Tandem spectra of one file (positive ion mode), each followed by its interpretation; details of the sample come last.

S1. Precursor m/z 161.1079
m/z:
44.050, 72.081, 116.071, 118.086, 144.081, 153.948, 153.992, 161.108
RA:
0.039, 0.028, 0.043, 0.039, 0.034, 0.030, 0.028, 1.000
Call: Ion C10H13N2+, likely [M+H]+ of C10H12N2; structure open. Collision energy 20.

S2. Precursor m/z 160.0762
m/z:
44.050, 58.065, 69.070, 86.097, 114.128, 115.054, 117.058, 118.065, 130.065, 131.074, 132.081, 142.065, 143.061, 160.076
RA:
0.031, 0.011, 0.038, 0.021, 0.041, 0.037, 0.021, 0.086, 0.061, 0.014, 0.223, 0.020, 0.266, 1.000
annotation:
C2H6N+ (C8H4O lost), -, -, -, -, C9H7+ (CH3NO lost), -, C8H8N+ (C2H2O lost), C9H8N+ (CH2O lost), -, C9H10N+ (CO lost), C10H8N+ (H2O lost), -, precursor
Call: Ion C10H10NO+, likely [M+H]+ of C10H9NO; structure open. Confidence 0.93. Collision energy 50.
Chance of each structure for C10H9NO [M+H]+: 45% Indole-3-acetaldehyde, O=CCc1c[nH]c2ccccc12 | 55% something else

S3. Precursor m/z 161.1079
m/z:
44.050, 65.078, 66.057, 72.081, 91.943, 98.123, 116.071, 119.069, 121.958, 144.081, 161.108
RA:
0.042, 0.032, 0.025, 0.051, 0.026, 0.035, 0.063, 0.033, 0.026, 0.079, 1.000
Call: Tentative composition C10H13N2+. This scan alone may not settle the call. Collision energy 20.

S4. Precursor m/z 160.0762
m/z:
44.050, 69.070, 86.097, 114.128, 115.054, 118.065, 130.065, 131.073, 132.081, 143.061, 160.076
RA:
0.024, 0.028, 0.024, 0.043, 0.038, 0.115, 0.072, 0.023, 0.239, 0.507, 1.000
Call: Ion C10H10NO+, likely [M+H]+ of C10H9NO; structure open. Collision energy 50.

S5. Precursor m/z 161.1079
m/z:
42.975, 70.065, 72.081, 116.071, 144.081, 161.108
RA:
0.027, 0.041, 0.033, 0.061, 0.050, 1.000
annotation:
-, C4H8N+ (C6H5N lost), C4H10N+ (C6H3N lost), -, C10H10N+ (NH3 lost), precursor
Call: Tentative composition C10H13N2+. This scan alone may not settle the call. Confidence 0.86. Collision energy 20.

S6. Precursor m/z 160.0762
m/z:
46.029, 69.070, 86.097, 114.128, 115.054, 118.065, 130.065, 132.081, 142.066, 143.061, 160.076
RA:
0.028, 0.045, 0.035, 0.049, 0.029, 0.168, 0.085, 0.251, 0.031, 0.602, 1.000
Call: Ion C10H10NO+, likely [M+H]+ of C10H9NO; structure open. Collision energy 50.

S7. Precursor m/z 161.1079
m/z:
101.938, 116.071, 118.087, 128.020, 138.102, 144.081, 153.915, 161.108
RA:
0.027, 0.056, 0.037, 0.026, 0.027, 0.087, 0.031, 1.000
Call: Tentative composition C10H13N2+. This scan alone may not settle the call. Collision energy 20.

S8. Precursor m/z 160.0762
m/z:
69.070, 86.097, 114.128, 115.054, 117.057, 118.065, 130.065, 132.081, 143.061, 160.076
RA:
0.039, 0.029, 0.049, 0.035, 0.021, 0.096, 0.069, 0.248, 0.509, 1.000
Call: Ion C10H10NO+, likely [M+H]+ of C10H9NO; structure open. Collision energy 50.

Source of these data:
Organism or sample type: Bacteroides uniformis
Acquired on: Thermo Orbitrap Exploris 480
Preparation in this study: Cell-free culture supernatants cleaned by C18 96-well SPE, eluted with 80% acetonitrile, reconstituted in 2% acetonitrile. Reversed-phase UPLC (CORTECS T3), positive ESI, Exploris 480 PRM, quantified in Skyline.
Material: culture supernatant
Medium: tryptic soy broth
Strain: strain E9
Sample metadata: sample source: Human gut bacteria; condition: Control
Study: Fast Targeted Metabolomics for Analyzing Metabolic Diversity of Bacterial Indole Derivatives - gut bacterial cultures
